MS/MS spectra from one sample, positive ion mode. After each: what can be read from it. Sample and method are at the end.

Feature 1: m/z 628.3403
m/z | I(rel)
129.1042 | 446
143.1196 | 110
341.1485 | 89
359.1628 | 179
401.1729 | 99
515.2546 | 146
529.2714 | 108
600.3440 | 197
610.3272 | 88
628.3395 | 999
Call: Mass differences fit H2O to 610.3272, CO to 600.3440. Candidate ion formulas, none certain: C37H46N3O6+, score 0.14. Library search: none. RT = 138 s

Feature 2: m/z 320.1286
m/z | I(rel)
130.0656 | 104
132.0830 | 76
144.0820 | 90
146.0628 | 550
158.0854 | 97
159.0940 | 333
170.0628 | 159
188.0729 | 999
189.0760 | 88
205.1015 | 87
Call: Candidate ion formulas, none certain: C12H22N3O5S+, score 0.40. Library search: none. RT = 112 s

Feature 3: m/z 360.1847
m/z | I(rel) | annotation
105.0349 | 648 | C7H5O+
106.0382 | 97 | 
121.0659 | 477 | C8H9O+
138.0929 | 85 | 
163.0769 | 999 | C10H11O2+
164.0801 | 92 | 
180.1038 | 220 | C10H14NO2+
181.0520 | 601 | C9H9O4+
182.0596 | 69 | C12H8NO+
197.1287 | 67 | 
Call: Composition C20H26NO5+; not identified further. A better scan would help confirm this. RT = 101 s

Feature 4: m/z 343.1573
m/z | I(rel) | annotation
86.0976 | 71 | 
105.0344 | 999 | C7H5O+
106.0390 | 79 | 
110.0731 | 56 | 
140.0492 | 36 | 
149.0597 | 31 | 
150.0580 | 43 | 
163.0773 | 956 | C10H11O2+
164.0816 | 95 | 
181.0516 | 221 | C9H9O4+
Call: [M+H]+ of C20H22O5; best candidate, uncertain: Di(propylene glycol) dibenzoate, CC(COCC(C)OC(=O)c1ccccc1)OC(=O)c1ccccc1. Likely class: Benzene and substituted derivatives. RT = 99 s.
Ranked candidates for C20H22O5 [M+H]+: Di(propylene glycol) dibenzoate, CC(COCC(C)OC(=O)c1ccccc1)OC(=O)c1ccccc1 (0.59); 2-(2-benzoyloxypropoxy)propyl benzoate, CC(COC(=O)c1ccccc1)OCC(C)OC(=O)c1ccccc1 (0.11); 3-(3-benzoyloxypropoxy)propyl benzoate, O=C(OCCCOCCCOC(=O)c1ccccc1)c1ccccc1 (0.10); 2-(1-benzoyloxypropan-2-yloxy)propyl benzoate, CC(COC(=O)c1ccccc1)OC(C)COC(=O)c1ccccc1 (0.09); not listed (0.11)

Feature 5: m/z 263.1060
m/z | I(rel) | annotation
84.0468 | 98 | 
91.0555 | 999 | C7H7+
103.0559 | 118 | C8H7+
120.0816 | 397 | C8H10N+
121.0652 | 106 | C8H9O+
127.0390 | 100 | C6H7O3+
130.0656 | 277 | C9H8N+
157.0785 | 133 | C10H9N2+
175.0891 | 571 | C10H11N2O+ (loss of C3H4O3)
203.0838 | 170 | C11H11N2O2+ (loss of C2H4O2)
Call: [M+H]+ of C13H14N2O4; a weak lead is O=C(O)CC1NC(=O)C(Cc2ccccc2)NC1=O or something close to it. Likely class: Carboxylic acids and derivatives. RT = 117 s.
Ranked candidates for C13H14N2O4 [M+H]+: O=C(O)CC1NC(=O)C(Cc2ccccc2)NC1=O (0.67); 6-amino-3-benzyl-1,4-oxazocane-2,5,8-trione, NC1CC(=O)OC(=O)C(Cc2ccccc2)NC1=O (0.04); not listed (0.29)

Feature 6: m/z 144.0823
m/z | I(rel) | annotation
91.0553 | 193 | C7H7+ (loss of C3H3N)
95.0495 | 160 | 
103.0556 | 147 | C8H7+ (loss of C2H3N)
107.0495 | 185 | 
115.0557 | 398 | C9H7+ (loss of CH3N)
117.0590 | 262 | 
127.0567 | 156 | C10H7+ (loss of NH3)
128.0511 | 173 | C9H6N+ (loss of CH4)
142.0666 | 132 | 
144.0813 | 999 | precursor
Call: Composition C10H10N+; not identified further. Likely class: Indoles and derivatives. A better scan would help confirm this. RT = 92 s

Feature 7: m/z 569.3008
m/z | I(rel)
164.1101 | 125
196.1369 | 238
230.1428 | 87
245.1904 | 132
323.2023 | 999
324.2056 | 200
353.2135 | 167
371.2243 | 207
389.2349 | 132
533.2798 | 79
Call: Mass differences fit C6H12O6 to 389.2349. Candidate ion formulas, none certain: C25H50N2O8PS+, score 0.15. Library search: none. RT = 139 s

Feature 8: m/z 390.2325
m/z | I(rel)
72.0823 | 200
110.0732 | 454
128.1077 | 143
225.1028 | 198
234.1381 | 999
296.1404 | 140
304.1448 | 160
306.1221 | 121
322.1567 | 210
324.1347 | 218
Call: By mass alone: 72.0823 C4H10N+. No confident formula. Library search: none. RT = 142 s

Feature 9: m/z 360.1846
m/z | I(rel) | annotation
84.0450 | 58 | C4H6NO+
86.0971 | 182 | C5H12N+
105.0342 | 802 | C7H5O+
106.0362 | 53 | 
129.0680 | 156 | 
163.0502 | 54 | 
163.0777 | 999 | C10H11O2+
164.0780 | 83 | 
169.1360 | 48 | 
197.1301 | 282 | 
Call: Best ion formula, uncertain: C20H26NO5+. A better scan would help confirm this. RT = 96 s

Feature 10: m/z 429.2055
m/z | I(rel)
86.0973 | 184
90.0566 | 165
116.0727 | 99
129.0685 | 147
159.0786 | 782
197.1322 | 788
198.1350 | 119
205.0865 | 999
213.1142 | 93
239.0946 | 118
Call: By mass alone: 116.0727 C5H10NO2+, 90.0566 C3H8NO2+, 86.0973 C5H12N+. Possible markers: 86.0973 (leucine or isoleucine immonium). No confident formula. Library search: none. RT = 147 s

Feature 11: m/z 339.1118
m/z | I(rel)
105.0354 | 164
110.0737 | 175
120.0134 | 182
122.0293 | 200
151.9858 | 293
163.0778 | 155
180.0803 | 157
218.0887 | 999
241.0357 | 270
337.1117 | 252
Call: Best ion formula, uncertain: C18H18NaO5+. What was isolated is the M+2 isotope of that ion. RT = 153 s

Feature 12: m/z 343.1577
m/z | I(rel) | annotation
86.0977 | 72 | 
95.0465 | 33 | 
105.0345 | 999 | C7H5O+
106.0373 | 96 | 
110.0703 | 37 | 
143.0479 | 33 | 
149.0578 | 34 | 
163.0774 | 962 | C10H11O2+
164.0809 | 106 | 
201.0464 | 34 | 
Call: Likely Di(propylene glycol) dibenzoate, CC(COCC(C)OC(=O)c1ccccc1)OC(=O)c1ccccc1 or a close isomer (C20H22O5, [M+H]+). A better scan would help confirm this. RT = 95 s.
Ranked candidates for C20H22O5 [M+H]+: Di(propylene glycol) dibenzoate, CC(COCC(C)OC(=O)c1ccccc1)OC(=O)c1ccccc1 (0.40); 3-(3-benzoyloxypropoxy)propyl benzoate, O=C(OCCCOCCCOC(=O)c1ccccc1)c1ccccc1 (0.16); 2-(2-benzoyloxypropoxy)propyl benzoate, CC(COC(=O)c1ccccc1)OCC(C)OC(=O)c1ccccc1 (0.10); 3-(2-benzoyloxypropoxy)propyl benzoate, CC(COCCCOC(=O)c1ccccc1)OC(=O)c1ccccc1 (0.09); not listed (0.25)

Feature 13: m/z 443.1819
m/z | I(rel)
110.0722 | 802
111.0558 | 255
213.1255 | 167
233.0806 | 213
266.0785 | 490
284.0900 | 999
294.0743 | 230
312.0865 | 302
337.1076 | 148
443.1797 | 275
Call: Candidate ion formulas, none certain: C23H27N2O7+, score 0.40. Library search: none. RT = 93 s

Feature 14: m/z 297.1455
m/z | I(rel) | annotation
84.0459 | 223 | C4H6NO+
107.0497 | 106 | C7H7O+
120.0814 | 999 | C8H10N+
136.0770 | 177 | C8H10NO+
151.0486 | 126 | 
166.0885 | 178 | C9H12NO2+
169.0612 | 119 | C7H9N2O3+
228.0323 | 117 | 
279.1355 | 111 | C14H19N2O4+ (loss of H2O)
297.1435 | 329 | precursor
Call: Best ion formula, uncertain: C14H21N2O5+. Likely class: Carboxylic acids and derivatives. RT = 92 s

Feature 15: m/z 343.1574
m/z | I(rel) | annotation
105.0345 | 958 | C7H5O+
106.0392 | 64 | 
116.0736 | 55 | 
129.1059 | 105 | 
143.0491 | 77 | C10H7O+
163.0774 | 999 | C10H11O2+
181.0528 | 64 | 
195.0440 | 62 | C13H7O2+
196.0624 | 89 | 
213.0549 | 80 | C13H9O3+
Call: [M+H]+ of C20H22O5; best candidate, uncertain: Di(propylene glycol) dibenzoate, CC(COCC(C)OC(=O)c1ccccc1)OC(=O)c1ccccc1. Likely class: Benzene and substituted derivatives. RT = 109 s.
Ranked candidates for C20H22O5 [M+H]+: Di(propylene glycol) dibenzoate, CC(COCC(C)OC(=O)c1ccccc1)OC(=O)c1ccccc1 (0.58); 2-(2-benzoyloxypropoxy)propyl benzoate, CC(COC(=O)c1ccccc1)OCC(C)OC(=O)c1ccccc1 (0.11); 3-(3-benzoyloxypropoxy)propyl benzoate, O=C(OCCCOCCCOC(=O)c1ccccc1)c1ccccc1 (0.10); 2-(1-benzoyloxypropan-2-yloxy)propyl benzoate, CC(COC(=O)c1ccccc1)OC(C)COC(=O)c1ccccc1 (0.09); not listed (0.12)

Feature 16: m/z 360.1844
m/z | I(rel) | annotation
86.0976 | 69 | 
105.0341 | 600 | C7H5O+
121.0637 | 53 | C8H9O+
129.0658 | 41 | 
141.1022 | 41 | 
149.0591 | 48 | C9H9O2+
163.0774 | 999 | C10H11O2+
164.0816 | 88 | 
181.0509 | 51 | C9H9O4+
197.1320 | 107 | C15H17+
Call: [M+NH4]+ of C20H22O5; best candidate, uncertain: Di(propylene glycol) dibenzoate, CC(COCC(C)OC(=O)c1ccccc1)OC(=O)c1ccccc1. Likely class: Benzene and substituted derivatives. RT = 98 s.
Ranked candidates for C20H22O5 [M+NH4]+: Di(propylene glycol) dibenzoate, CC(COCC(C)OC(=O)c1ccccc1)OC(=O)c1ccccc1 (0.61); 2-(2-benzoyloxypropoxy)propyl benzoate, CC(COC(=O)c1ccccc1)OCC(C)OC(=O)c1ccccc1 (0.14); 2-(1-benzoyloxypropan-2-yloxy)propyl benzoate, CC(COC(=O)c1ccccc1)OC(C)COC(=O)c1ccccc1 (0.06); 3-(3-benzoyloxypropoxy)propyl benzoate, O=C(OCCCOCCCOC(=O)c1ccccc1)c1ccccc1 (0.04); not listed (0.15)

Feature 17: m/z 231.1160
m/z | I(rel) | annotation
130.0665 | 165 | C9H8N+ indolylmethyl (quinolinium)
143.0751 | 406 | 
144.0807 | 124 | 
146.0615 | 86 | C9H8NO+ (loss of C4H7NO)
154.0672 | 106 | C11H8N+ (loss of C2H7NO2)
156.0831 | 105 | C11H10N+ (loss of C2H5NO2)
157.0902 | 116 | 
158.0984 | 999 | C11H12N+ (loss of C2H3NO2)
159.1019 | 92 | 
168.0830 | 277 | C12H10N+ (loss of CH5NO2)
Call: Likely Tetrahydroharman-3-carboxylic acid, CC1NC(C(=O)O)Cc2c1[nH]c1ccccc21 (C13H14N2O2, [M+H]+). Likely class: Harmala alkaloids. RT = 110 s.
Ranked candidates for C13H14N2O2 [M+H]+: Tetrahydroharman-3-carboxylic acid, CC1NC(C(=O)O)Cc2c1[nH]c1ccccc21 (0.86); not listed (0.14)

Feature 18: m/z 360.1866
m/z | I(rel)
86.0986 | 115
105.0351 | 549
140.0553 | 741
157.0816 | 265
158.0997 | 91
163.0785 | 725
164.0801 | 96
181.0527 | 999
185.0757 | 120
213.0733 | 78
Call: By mass alone: 86.0986 C5H12N+. No confident formula. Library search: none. RT = 139 s

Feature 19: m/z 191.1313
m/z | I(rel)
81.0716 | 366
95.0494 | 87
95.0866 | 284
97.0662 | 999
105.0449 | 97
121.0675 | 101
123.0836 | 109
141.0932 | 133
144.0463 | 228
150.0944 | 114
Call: No confident formula. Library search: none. RT = 148 s

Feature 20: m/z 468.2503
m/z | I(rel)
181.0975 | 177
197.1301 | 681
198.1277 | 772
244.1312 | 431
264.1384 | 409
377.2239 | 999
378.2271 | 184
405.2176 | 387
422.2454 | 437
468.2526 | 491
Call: Mass differences fit CH2O2 to 422.2454. Candidate ion formulas, none certain: C26H34N3O5+, score 0.65. Top candidate: [M+H]+ of C26H33N3O5. Under C26H34N3O5+: peaks explained: 422.2454 C25H32N3O3+, 405.2176 C25H29N2O3+, 377.2239 C24H29N2O2+, 244.1312 C10H18N3O4+, 198.1277 C14H16N+, 197.1301 C10H17N2O2+, 181.0975 C9H13N2O2+. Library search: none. RT = 107 s

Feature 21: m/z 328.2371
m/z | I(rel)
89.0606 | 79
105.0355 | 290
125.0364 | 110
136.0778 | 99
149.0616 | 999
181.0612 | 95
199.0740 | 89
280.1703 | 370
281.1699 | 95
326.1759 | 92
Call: By mass alone: 89.0606 C4H9O2+. No confident formula. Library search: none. RT = 118 s

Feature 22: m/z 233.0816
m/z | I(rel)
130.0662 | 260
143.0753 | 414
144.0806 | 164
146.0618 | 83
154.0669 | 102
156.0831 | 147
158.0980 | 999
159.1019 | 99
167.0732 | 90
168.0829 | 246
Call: Composition C11H14NaO4+; not identified further. Another ion of the same compound would help confirm this. Some main peaks are unassigned, so the spectrum may be mixed. RT = 120 s

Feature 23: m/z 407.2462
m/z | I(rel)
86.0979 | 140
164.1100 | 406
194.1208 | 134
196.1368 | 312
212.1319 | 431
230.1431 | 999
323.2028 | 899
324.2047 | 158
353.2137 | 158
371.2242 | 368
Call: Mass differences fit 2 H2O to 371.2242, 3 H2O to 353.2137. By mass alone: 86.0979 C5H12N+. No confident formula. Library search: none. RT = 142 s

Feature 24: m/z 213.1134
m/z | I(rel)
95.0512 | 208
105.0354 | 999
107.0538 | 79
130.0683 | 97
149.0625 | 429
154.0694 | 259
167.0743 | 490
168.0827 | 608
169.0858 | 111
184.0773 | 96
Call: Composition C11H17O4+; not identified further. A better scan would help confirm this. Some main peaks are unassigned, so the spectrum may be mixed. RT = 145 s

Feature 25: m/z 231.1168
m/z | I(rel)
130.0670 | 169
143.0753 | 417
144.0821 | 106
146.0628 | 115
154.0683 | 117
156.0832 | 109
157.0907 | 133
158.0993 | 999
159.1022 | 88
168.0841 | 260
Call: Candidate ion formulas, none certain: C10H19N2O2S+, score 0.78. Top candidate: [M+H]+ of C10H18N2O2S. Under C10H19N2O2S+: fragments: 168.0841 C9H14NS+, 158.0993 C8H16NS+, 156.0832 C8H14NS+, 154.0683 C8H12NS+, 146.0628 C6H12NOS+, 144.0821 C10H10N+, 130.0670 C9H8N+. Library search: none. RT = 144 s

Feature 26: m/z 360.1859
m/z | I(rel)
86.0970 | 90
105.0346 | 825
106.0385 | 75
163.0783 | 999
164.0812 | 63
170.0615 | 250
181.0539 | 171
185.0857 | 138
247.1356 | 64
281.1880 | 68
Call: By mass alone: 86.0970 C5H12N+. No confident formula. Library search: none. RT = 133 s

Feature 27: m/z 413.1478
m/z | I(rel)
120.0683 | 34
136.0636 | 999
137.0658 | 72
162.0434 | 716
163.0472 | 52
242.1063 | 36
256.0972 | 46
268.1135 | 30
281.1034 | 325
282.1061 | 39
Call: Likely metal adduct ion. RT = 128 s

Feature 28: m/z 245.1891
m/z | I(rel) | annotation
84.0817 | 999 | C5H10N+
86.0975 | 651 | C5H12N+
102.0927 | 261 | C5H12NO+
103.0555 | 120 | C8H7+
121.0663 | 128 | C8H9O+
126.0565 | 156 | C6H8NO2+
129.1030 | 201 | C6H13N2O+
130.0652 | 205 | C9H8N+
130.0879 | 466 | C6H12NO2+
147.1142 | 126 | C6H15N2O2+ (loss of C6H10O)
Call: Best ion formula, uncertain: C12H25N2O3+. A better scan would help confirm this. RT = 102 s.
Ranked candidates for C12H24N2O3 [M+H]+: Leucylleucine, CC(C)CC(N)C(=O)NC(CC(C)C)C(=O)O (0.14); H-Ile-Leu-OH, CCC(C)C(N)C(=O)NC(CC(C)C)C(=O)O (0.06); H-Leu-Ile-OH, CCC(C)C(NC(=O)C(N)CC(C)C)C(=O)O (0.04); Isoleucylisoleucine, CCC(C)C(N)C(=O)NC(C(=O)O)C(C)CC (0.04); not listed (0.72)

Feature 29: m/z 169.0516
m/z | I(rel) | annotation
68.9992 | 78 | C3HO2+
81.0328 | 44 | C5H5O+ (loss of C3H4O3)
84.9614 | 68 | 
98.0379 | 61 | 
109.0676 | 47 | 
111.0087 | 999 | C5H3O3+ (loss of C3H6O)
124.0136 | 44 | 
126.0335 | 179 | 
141.0564 | 280 | C7H9O3+ (loss of CO)
142.0620 | 44 | 
Call: [M+H]+ of C8H8O4; best candidate, uncertain: 2,6-Dimethoxyquinone, COC1=CC(=O)C=C(OC)C1=O. Likely class: Organooxygen compounds. RT = 105 s.
Ranked candidates for C8H8O4 [M+H]+: 2,6-Dimethoxyquinone, COC1=CC(=O)C=C(OC)C1=O (0.60); 2,5-Dimethoxy-1,4-benzoquinone, COC1=CC(=O)C(OC)=CC1=O (0.14); 4,5-dimethoxycyclohexa-3,5-diene-1,2-dione, COC1=CC(=O)C(=O)C=C1OC (0.05); 3,5-dimethoxycyclohexa-3,5-diene-1,2-dione, COC1=CC(=O)C(=O)C(OC)=C1 (0.04); not listed (0.17)

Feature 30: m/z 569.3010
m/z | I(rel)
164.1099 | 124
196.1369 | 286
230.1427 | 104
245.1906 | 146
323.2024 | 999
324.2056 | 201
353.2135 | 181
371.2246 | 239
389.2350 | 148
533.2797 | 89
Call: Mass differences fit C6H12O6 to 389.2350. Candidate ion formulas, none certain: C25H50N2O8PS+, score 0.15. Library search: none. RT = 141 s

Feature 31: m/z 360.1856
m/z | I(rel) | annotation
105.0344 | 588 | C7H5O+
140.0494 | 72 | 
153.0575 | 117 | 
155.1214 | 71 | 
163.0777 | 949 | C10H11O2+
170.0599 | 76 | C11H8NO+
181.0523 | 999 | C9H9O4+
182.0544 | 76 | 
185.0833 | 67 | C9H13O4+
201.1278 | 80 | C14H17O+
Call: Composition C20H26NO5+; not identified further. A better scan would help confirm this. RT = 135 s.
Ranked candidates for C20H22O5 [M+NH4]+: Di(propylene glycol) dibenzoate, CC(COCC(C)OC(=O)c1ccccc1)OC(=O)c1ccccc1 (0.07); 2-(2-benzoyloxypropoxy)propyl benzoate, CC(COC(=O)c1ccccc1)OCC(C)OC(=O)c1ccccc1 (0.03); 3-(3-benzoyloxypropoxy)propyl benzoate, O=C(OCCCOCCCOC(=O)c1ccccc1)c1ccccc1 (0.03); not listed (0.87)

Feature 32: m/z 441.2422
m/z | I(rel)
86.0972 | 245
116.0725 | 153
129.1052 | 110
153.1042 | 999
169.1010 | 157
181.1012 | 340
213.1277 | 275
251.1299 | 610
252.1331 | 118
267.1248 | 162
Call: By mass alone: 116.0725 C5H10NO2+, 86.0972 C5H12N+. Possible markers: 86.0972 (leucine or isoleucine immonium). Candidate ion formulas, none certain: C22H37N2O5S+, score 0.17. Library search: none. RT = 150 s

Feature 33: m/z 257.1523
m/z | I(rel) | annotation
83.0869 | 103 | C6H11+
84.0452 | 373 | C4H6NO+
107.0503 | 251 | C7H7O+
111.0811 | 209 | C7H11O+
130.0508 | 999 | C5H8NO3+
132.0307 | 78 | C4H6NO4+
147.0801 | 150 | C10H11O+
170.0604 | 90 | 
172.0076 | 80 | 
211.1842 | 155 | 
Call: Composition C12H21N2O4+; not identified further. Likely class: Carboxylic acids and derivatives. A better scan would help confirm this. RT = 89 s.
Ranked candidates for C12H20N2O4 [M+H]+: N(2)-[(2E)-3-methylhex-2-enoyl]-glutamine, CCCC(C)=CC(=O)NC(CCC(N)=O)C(=O)O (0.15); 5-amino-2-(hept-2-enoylamino)-5-oxopentanoic acid, CCCCC=CC(=O)NC(CCC(N)=O)C(=O)O (in silico) (0.06); not listed (0.79)

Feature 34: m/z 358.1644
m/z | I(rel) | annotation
84.0450 | 239 | C4H6NO+
86.0968 | 440 | C5H12N+
88.0407 | 108 | C3H6NO2+
105.0344 | 219 | C7H5O+
129.0666 | 367 | C5H9N2O2+
134.0459 | 225 | C4H8NO4+
163.0769 | 264 | C10H11O2+
169.1350 | 72 | C9H17N2O+
197.1307 | 999 | C10H17N2O2+
198.1336 | 91 | 
Call: C15H24N3O7+; most likely C15H23N3O7 as [M+H]+. No structure assigned. RT = 86 s

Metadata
Sample origin: Homo sapiens
Acquired on: maXis
Preparation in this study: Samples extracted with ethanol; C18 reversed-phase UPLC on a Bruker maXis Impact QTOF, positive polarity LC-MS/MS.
Method: C18 RP-UPLC maXis Impact positive mode
Clinical group: healthy late preterm infant
Material: feces
Keywords: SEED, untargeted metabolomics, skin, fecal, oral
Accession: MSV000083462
